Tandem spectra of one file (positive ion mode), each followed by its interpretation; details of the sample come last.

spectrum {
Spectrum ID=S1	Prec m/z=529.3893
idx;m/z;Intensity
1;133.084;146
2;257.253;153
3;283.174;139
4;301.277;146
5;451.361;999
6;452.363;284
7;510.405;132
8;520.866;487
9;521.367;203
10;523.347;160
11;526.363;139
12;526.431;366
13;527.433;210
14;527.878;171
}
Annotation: Best ion formula, uncertain: C33H53O5+. Some main peaks are unassigned, so the spectrum may be mixed. Retention 6.5 min.

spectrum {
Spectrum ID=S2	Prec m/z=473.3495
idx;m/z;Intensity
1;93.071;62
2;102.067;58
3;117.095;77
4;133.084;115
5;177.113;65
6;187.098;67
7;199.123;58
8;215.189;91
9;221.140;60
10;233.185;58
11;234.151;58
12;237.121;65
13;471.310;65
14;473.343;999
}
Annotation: Best ion formula, uncertain: C26H49O7+. This scan alone may not settle the call. Retention 6.5 min.

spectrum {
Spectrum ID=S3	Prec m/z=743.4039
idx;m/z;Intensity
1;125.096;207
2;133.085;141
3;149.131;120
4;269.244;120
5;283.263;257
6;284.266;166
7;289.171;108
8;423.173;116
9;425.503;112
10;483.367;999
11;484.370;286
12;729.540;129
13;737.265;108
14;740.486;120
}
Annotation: Tentatively the lipid PI 25:1;O2 (C34H63O15P, [M+H]+). This scan alone may not settle the call. Estimated probability 0.64. Retention 6.5 min.

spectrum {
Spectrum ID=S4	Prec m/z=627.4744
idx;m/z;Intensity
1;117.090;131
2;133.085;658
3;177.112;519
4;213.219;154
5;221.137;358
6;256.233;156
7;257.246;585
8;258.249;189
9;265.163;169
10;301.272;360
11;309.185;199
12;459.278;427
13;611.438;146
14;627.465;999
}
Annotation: Likely formula C32H66O11 ([M+H]+, ion C32H67O11+). Likely class: Organooxygen compounds. Estimated probability 0.90. Retention 6.6 min.
Chance of each structure for C32H66O11 [M+H]+: CCCCCCCCCCCCOCCOCCOCCOCCOCCOCCOCCOCCOCCOCCO (38%); none of these (62%)

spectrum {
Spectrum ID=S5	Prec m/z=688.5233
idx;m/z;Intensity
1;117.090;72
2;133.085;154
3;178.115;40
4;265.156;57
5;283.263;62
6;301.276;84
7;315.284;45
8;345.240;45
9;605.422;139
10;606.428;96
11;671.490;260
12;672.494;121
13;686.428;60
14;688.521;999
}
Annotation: Mass differences fit NH3 to 671.490. Composition C34H74NO12+; not identified further. Likely class: Organooxygen compounds. This scan alone may not settle the call. Estimated probability 0.91. Retention 6.6 min.

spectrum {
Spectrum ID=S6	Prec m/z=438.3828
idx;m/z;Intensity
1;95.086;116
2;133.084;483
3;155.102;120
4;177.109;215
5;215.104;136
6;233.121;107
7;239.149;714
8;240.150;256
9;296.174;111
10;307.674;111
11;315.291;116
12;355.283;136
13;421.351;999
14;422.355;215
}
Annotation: Mass differences fit NH3 to 421.351. Best ion formula, uncertain: C23H52NO6+. This scan alone may not settle the call. Estimated probability 0.67. Retention 6.6 min.
Chance of each structure for C23H48O6 [M+NH4]+: 2-[2-[2-[2-(2-tridecoxyethoxy)ethoxy]ethoxy]ethoxy]ethanol, CCCCCCCCCCCCCOCCOCCOCCOCCOCCO (9%); CC(C)CCCCCCCCCCOCCOCCOCCOCCOCCO (3%); none of these (88%)

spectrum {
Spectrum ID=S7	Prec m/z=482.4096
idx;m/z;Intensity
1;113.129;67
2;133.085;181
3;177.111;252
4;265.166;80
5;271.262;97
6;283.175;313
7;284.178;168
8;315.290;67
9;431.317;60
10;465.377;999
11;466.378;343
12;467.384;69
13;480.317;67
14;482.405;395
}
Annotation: Likely formula C25H52O7 ([M+NH4]+, ion C25H56NO7+). Likely class: Organooxygen compounds. Estimated probability 0.85. Retention 6.7 min.
Chance of each structure for C25H52O7 [M+NH4]+: CCCCCCCCCCCCCOCCOCCOCCOCCOCCOCCO (33%); CC(C)CCCCCCCCCCOCCOCCOCCOCCOCCOCCO (15%); none of these (52%)

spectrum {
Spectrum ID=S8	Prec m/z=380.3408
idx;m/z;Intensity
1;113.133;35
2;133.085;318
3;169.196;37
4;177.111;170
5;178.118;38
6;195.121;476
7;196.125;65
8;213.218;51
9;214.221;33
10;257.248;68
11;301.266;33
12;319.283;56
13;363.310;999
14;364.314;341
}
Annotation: Mass differences fit NH3 to 363.310. [M+NH4]+ of C20H42O5; a weak lead is 3,6,9,12-Tetraoxatetracosan-1-ol, CCCCCCCCCCCCOCCOCCOCCOCCO or something close to it. Likely class: Organooxygen compounds. Estimated probability 0.61. Retention 6.7 min.
Chance of each structure for C20H42O5 [M+NH4]+: 3,6,9,12-Tetraoxatetracosan-1-ol, CCCCCCCCCCCCOCCOCCOCCOCCO (61%); 2-[2-[2-[2-(10-methylundecoxy)ethoxy]ethoxy]ethoxy]ethanol, CC(C)CCCCCCCCCOCCOCCOCCOCCO (8%); 2-[2-[2-[2-(3-methylundecoxy)ethoxy]ethoxy]ethoxy]ethanol, CCCCCCCCC(C)CCOCCOCCOCCOCCO (3%); 2-[2-[2-[2-(9-methylundecoxy)ethoxy]ethoxy]ethoxy]ethanol, CCC(C)CCCCCCCCOCCOCCOCCOCCO (3%); 2-[2-[2-[2-(5-methylundecoxy)ethoxy]ethoxy]ethoxy]ethanol, CCCCCCC(C)CCCCOCCOCCOCCOCCO (3%); none of these (22%)

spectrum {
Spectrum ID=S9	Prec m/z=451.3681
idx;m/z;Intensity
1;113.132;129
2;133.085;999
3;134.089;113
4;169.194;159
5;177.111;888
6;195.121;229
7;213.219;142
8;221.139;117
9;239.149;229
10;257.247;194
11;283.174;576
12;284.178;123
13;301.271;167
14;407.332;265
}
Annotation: [M+H]+ of C24H50O7; a weak lead is Hexaethylene glycol monododecyl ether, CCCCCCCCCCCCOCCOCCOCCOCCOCCOCCO or something close to it. Likely class: Organooxygen compounds. Estimated probability 0.51. Retention 6.7 min.
Chance of each structure for C24H50O7 [M+H]+: Hexaethylene glycol monododecyl ether, CCCCCCCCCCCCOCCOCCOCCOCCOCCOCCO (34%); none of these (66%)

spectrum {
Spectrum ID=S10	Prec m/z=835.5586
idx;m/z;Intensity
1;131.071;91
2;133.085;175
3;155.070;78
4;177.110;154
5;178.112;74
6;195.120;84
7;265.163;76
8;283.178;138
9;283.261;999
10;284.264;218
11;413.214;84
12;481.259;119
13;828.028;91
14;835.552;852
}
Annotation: Best ion formula, uncertain: C42H79N2O14+. This scan alone may not settle the call. Estimated probability 0.56. Retention 6.7 min.

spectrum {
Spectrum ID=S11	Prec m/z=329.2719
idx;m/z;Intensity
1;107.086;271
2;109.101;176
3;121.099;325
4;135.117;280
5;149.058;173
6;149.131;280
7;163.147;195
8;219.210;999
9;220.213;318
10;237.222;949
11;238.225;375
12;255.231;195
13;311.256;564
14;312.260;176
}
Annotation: Composition C19H37O4+; not identified further. Estimated probability 0.92. Retention 6.8 min.

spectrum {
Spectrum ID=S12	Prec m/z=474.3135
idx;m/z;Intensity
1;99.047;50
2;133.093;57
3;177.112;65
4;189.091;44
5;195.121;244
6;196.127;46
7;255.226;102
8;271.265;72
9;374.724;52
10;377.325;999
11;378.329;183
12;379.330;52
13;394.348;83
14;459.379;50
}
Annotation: Best ion formula, uncertain: C21H48NO8S+. This scan alone may not settle the call. Estimated probability 0.51. Retention 6.8 min.
Chance of each structure for C21H44O8S [M+NH4]+: CCCCCCCCCCCCCOCCOCCOCCOCCOS(=O)(=O)O (23%); none of these (77%)

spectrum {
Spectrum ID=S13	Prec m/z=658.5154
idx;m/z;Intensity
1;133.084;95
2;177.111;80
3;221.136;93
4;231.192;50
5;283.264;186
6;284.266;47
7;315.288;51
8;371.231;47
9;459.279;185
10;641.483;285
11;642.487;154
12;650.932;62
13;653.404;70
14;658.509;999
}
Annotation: Mass differences fit NH3 to 641.483. Likely formula C33H68O11 ([M+NH4]+, ion C33H72NO11+). Likely class: Organooxygen compounds. This scan alone may not settle the call. Estimated probability 0.80. Retention 6.8 min.
Chance of each structure for C33H68O11 [M+NH4]+: C13-Alcohol-10-ethoxylate, CCCCCCCCCCCCCOCCOCCOCCOCCOCCOCCOCCOCCOCCOCCO (30%); CC(C)CCCCCCCCCCOCCOCCOCCOCCOCCOCCOCCOCCOCCOCCO (8%); none of these (62%)

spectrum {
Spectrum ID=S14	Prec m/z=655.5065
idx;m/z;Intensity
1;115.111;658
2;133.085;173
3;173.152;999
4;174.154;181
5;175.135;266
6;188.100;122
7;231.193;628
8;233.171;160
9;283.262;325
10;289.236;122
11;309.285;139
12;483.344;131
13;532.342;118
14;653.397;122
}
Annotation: Best ion formula, uncertain: C36H72NaO8+. This scan alone may not settle the call. Estimated probability 0.75. Retention 6.9 min.
Chance of each structure for C18H36O4 [2M+Na]+: 9,10-Dihydroxystearic acid, CCCCCCCCC(O)C(O)CCCCCCCC(=O)O (15%); none of these (85%)

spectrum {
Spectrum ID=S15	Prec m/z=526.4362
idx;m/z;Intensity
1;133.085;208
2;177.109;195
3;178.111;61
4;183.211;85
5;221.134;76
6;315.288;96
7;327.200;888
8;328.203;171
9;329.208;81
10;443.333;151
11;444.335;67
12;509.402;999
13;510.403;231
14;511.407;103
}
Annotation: Likely formula C27H56O8 ([M+NH4]+, ion C27H60NO8+). Likely class: Organooxygen compounds. Estimated probability 0.80. Retention 6.9 min.
Chance of each structure for C27H56O8 [M+NH4]+: CCCCCCCCCCCCCOCCOCCOCCOCCOCCOCCOCCO (22%); CC(C)CCCCCCCCCCOCCOCCOCCOCCOCCOCCOCCO (8%); none of these (70%)

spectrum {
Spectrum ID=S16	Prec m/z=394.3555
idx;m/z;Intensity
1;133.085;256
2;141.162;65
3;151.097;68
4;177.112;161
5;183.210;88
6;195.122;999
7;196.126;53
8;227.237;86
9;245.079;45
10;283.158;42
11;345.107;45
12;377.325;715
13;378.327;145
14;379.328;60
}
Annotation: Mass differences fit NH3 to 377.325. Likely formula C21H44O5 ([M+NH4]+, ion C21H48NO5+). Likely class: Organooxygen compounds. Estimated probability 0.89. Retention 6.9 min.
Chance of each structure for C21H44O5 [M+NH4]+: 2-[2-[2-(2-tridecoxyethoxy)ethoxy]ethoxy]ethanol, CCCCCCCCCCCCCOCCOCCOCCOCCO (25%); 2-[2-[2-[2-(11-methyldodecoxy)ethoxy]ethoxy]ethoxy]ethanol, CC(C)CCCCCCCCCCOCCOCCOCCOCCO (3%); none of these (72%)

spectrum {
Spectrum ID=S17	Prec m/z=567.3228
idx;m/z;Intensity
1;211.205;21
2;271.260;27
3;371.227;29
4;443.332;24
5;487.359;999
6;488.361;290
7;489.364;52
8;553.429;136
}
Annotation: [M+Na]+ of C25H52O10S; a weak lead is CCCCCCCCCCCCCOCCOCCOCCOCCOCCOCCOS(=O)(=O)O or something close to it. Likely class: Organic sulfuric acids and derivatives. Estimated probability 0.65. Retention 7.0 min.
Chance of each structure for C25H52O10S [M+Na]+: CCCCCCCCCCCCCOCCOCCOCCOCCOCCOCCOS(=O)(=O)O (65%); none of these (35%)

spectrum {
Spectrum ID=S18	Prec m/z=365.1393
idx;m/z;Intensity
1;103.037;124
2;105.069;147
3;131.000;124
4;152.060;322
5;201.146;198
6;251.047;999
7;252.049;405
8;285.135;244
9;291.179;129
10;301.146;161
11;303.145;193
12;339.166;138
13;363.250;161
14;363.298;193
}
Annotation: Best ion formula, uncertain: C20H22NaO5+. Another ion of the same compound would help confirm this. Retention 7.0 min.

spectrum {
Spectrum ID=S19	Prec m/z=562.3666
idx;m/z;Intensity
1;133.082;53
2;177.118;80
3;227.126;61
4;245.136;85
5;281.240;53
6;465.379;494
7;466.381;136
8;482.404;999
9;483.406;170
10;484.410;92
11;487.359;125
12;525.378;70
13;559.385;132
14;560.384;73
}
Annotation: Best ion formula, uncertain: C25H56NO10S+. Another ion of the same compound would help confirm this. Retention 7.0 min.

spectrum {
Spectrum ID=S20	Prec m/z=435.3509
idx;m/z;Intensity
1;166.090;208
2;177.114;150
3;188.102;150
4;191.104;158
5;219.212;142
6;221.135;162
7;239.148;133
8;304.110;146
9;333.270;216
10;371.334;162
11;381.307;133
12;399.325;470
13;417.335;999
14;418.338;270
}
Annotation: Mass differences fit H2O to 417.335, 2 H2O to 399.325, CH2O2 + H2O to 371.334. Best ion formula, uncertain: C27H47O4+. Estimated probability 0.57. Retention 7.2 min.
Chance of each structure for C27H46O4 [M+H]+: cholest-7-en-3beta,5alpha,6alpha,9alpha-tetrol, CC(C)CCCC(C)C1CCC2C3=CC(O)C4(O)CC(O)CCC4(C)C3(O)CCC21C (11%); astropectenol B, CC(C)CCCC(C)C1CC2(O)OOC3CC4CC(O)CCC4(C)C4CCC1(C)C2C34 (5%); CC(C)CCCC(C)C1CCC2C1(C)CCC1C23OC3C(O)C2(O)CC(O)CCC12C (4%); none of these (80%)

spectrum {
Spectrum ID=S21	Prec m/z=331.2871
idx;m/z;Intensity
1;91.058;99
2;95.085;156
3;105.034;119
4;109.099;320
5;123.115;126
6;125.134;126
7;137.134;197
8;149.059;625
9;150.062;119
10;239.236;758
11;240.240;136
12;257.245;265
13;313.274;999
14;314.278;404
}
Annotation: Mass differences fit H2O to 313.274. Likely formula C19H38O4 ([M+H]+, ion C19H39O4+). Estimated probability 0.75. Retention 7.2 min.

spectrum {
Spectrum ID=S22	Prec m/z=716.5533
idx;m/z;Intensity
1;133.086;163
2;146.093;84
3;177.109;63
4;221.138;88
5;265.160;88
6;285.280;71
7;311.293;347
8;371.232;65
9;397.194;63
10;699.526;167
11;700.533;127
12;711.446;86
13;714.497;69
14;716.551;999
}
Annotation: Mass differences fit NH3 to 699.526. Likely formula C36H74O12 ([M+NH4]+, ion C36H78NO12+). This scan alone may not settle the call. Estimated probability 0.74. Retention 7.3 min.
Chance of each structure for C36H74O12 [M+NH4]+: CCCCCCCCCCCCCCOCCOCCOCCOCCOCCOCCOCCOCCOCCOCCOCCO (27%); none of these (73%)

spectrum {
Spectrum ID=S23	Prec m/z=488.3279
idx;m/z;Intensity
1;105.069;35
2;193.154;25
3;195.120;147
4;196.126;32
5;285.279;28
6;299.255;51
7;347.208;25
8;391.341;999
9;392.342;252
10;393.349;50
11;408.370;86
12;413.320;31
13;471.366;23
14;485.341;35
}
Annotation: [M+NH4]+ of C22H46O8S; a weak lead is CCCCCCCCCCCCCCOCCOCCOCCOCCOS(=O)(=O)O or something close to it. Likely class: Organic sulfuric acids and derivatives. Estimated probability 0.58. Retention 7.3 min.
Chance of each structure for C22H46O8S [M+NH4]+: CCCCCCCCCCCCCCOCCOCCOCCOCCOS(=O)(=O)O (58%); none of these (42%)

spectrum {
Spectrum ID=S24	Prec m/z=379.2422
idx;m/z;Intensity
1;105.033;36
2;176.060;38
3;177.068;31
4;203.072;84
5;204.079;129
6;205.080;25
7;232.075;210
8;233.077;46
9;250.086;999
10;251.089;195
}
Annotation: [M+NH4]+ of C24H27NO2, probably Octocrylene, CCCCC(CC)COC(=O)C(C#N)=C(c1ccccc1)c1ccccc1. Likely class: Benzene and substituted derivatives. Estimated probability 0.78. Retention 7.3 min.
Chance of each structure for C24H27NO2 [M+NH4]+: Octocrylene, CCCCC(CC)COC(=O)C(C#N)=C(c1ccccc1)c1ccccc1 (78%); octan-2-yl 2-cyano-3,3-diphenylprop-2-enoate, CCCCCCC(C)OC(=O)C(C#N)=C(c1ccccc1)c1ccccc1 (4%); none of these (18%)

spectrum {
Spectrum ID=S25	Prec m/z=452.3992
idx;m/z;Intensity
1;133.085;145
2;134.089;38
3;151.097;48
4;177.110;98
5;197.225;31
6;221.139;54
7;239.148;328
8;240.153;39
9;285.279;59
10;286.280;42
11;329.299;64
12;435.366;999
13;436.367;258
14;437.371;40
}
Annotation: [M+NH4]+ of C24H50O6; a weak lead is CCCCCCCCCCCCCCOCCOCCOCCOCCOCCO or something close to it. Likely class: Organooxygen compounds. Estimated probability 0.56. Retention 7.3 min.
Chance of each structure for C24H50O6 [M+NH4]+: CCCCCCCCCCCCCCOCCOCCOCCOCCOCCO (56%); none of these (44%)

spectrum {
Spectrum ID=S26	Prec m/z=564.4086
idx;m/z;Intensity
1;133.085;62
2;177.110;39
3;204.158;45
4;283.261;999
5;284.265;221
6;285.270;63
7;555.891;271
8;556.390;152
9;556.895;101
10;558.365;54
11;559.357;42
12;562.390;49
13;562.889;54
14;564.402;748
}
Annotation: Best ion formula, uncertain: C27H59NNaO9+. Another ion of the same compound would help confirm this. Estimated probability 0.52. Retention 7.4 min.

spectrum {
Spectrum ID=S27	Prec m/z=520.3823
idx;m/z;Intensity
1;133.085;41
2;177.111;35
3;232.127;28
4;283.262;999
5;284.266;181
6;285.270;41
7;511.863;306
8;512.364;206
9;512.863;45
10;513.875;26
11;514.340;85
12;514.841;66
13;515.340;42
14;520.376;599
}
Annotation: Best ion formula, uncertain: C25H55NNaO8+. Another ion of the same compound would help confirm this. Estimated probability 0.53. Retention 7.4 min.

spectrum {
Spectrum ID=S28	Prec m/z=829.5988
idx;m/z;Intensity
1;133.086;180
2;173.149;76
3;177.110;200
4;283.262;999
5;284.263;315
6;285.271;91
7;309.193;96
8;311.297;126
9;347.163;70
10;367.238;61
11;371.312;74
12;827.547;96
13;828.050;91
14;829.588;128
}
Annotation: Best ion formula, uncertain: C46H86O10P+. Another ion of the same compound would help confirm this. Estimated probability 0.59. Retention 7.5 min.

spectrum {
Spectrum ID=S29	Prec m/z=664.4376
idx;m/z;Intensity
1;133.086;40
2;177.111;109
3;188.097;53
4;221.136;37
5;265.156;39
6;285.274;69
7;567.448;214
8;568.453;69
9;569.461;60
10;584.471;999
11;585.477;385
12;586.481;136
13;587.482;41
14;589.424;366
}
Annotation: Best ion formula, uncertain: C30H66NO12S+. Retention 7.5 min.

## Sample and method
Organism or sample type: Homo sapiens
Acquired on: maXis
Material: skin swab
Title: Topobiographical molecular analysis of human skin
